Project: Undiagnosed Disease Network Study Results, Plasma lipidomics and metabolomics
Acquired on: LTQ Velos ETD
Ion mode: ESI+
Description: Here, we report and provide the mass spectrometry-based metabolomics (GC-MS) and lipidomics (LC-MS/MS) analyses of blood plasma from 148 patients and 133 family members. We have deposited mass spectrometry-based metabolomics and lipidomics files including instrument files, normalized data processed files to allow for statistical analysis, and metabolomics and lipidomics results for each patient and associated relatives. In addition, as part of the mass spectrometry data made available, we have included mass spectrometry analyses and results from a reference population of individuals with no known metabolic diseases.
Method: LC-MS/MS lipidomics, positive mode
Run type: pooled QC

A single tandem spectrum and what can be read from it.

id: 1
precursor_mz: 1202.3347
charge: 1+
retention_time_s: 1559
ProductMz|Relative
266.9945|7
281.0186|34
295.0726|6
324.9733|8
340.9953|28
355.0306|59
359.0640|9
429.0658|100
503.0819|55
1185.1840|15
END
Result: Reads as siloxane background ion. This scan alone may not settle the call. (p = 0.93)
